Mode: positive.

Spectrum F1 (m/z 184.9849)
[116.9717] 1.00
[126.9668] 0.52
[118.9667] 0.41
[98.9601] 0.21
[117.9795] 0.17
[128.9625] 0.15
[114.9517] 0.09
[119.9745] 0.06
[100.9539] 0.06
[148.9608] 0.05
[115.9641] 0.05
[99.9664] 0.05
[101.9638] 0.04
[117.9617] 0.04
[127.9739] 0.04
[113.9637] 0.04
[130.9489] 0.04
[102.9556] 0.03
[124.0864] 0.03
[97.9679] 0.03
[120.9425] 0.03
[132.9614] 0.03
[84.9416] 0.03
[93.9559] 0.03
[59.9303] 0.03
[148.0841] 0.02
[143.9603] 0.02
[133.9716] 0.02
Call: Reads as inorganic or metal-containing ion. Retention 12.2 min.

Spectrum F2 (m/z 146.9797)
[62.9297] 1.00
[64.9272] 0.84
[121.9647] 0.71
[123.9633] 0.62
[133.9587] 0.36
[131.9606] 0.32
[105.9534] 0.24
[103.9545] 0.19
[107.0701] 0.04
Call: Reads as inorganic or metal-containing ion. Retention 12.1 min.

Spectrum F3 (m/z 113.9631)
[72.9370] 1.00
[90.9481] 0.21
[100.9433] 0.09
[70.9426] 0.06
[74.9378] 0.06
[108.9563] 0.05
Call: Reads as inorganic or metal-containing ion. Retention 12.3 min.

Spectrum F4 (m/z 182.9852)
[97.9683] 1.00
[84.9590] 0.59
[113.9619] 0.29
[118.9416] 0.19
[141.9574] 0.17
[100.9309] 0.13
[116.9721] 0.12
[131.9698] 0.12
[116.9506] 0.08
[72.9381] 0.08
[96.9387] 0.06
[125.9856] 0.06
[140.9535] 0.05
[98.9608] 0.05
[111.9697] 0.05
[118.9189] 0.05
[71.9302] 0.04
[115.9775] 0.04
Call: Reads as inorganic or metal-containing ion. Retention 12.4 min.

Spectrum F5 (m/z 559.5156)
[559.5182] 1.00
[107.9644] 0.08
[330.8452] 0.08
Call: Reads as inorganic or metal-containing ion. This scan alone may not settle the call. Retention 12.0 min.

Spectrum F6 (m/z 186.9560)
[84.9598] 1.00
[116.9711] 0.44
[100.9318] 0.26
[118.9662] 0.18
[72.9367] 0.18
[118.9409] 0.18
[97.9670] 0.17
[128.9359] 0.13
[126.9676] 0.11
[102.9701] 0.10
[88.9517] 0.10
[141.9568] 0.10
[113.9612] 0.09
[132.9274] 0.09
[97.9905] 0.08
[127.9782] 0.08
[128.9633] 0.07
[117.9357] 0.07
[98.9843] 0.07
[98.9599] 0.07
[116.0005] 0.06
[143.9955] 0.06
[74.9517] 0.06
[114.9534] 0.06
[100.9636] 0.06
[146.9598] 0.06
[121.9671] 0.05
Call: Reads as inorganic or metal-containing ion. Retention 12.4 min.

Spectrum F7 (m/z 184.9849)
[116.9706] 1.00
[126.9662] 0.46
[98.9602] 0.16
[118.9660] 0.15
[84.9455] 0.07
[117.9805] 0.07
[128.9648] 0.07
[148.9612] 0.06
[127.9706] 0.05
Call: Reads as inorganic or metal-containing ion. Retention 11.5 min.

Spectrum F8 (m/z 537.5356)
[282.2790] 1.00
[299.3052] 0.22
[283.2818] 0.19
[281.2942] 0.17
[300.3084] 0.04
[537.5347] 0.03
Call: Tentatively N-[2-(hexadecanoylamino)ethyl]hexadecanamide, CCCCCCCCCCCCCCCC(=O)NCCNC(=O)CCCCCCCCCCCCCCC or a related isomer (C34H68N2O2, [M+H]+). Retention 11.4 min.
Fragment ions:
- m/z 281.2942 C18H37N2+
- m/z 282.2790 C18H36NO+
- m/z 299.3052 C18H39N2O+
- m/z 537.5347 C34H69N2O2+ (precursor)
Possible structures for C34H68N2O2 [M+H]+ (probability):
- N-[2-(hexadecanoylamino)ethyl]hexadecanamide, CCCCCCCCCCCCCCCC(=O)NCCNC(=O)CCCCCCCCCCCCCCC: 68%
- none of these: 32%

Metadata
Species: Acinonyx jubatus
MS platform: maXis
Health: healthy
Treatment: Special Beef diet
Material: feces
Title: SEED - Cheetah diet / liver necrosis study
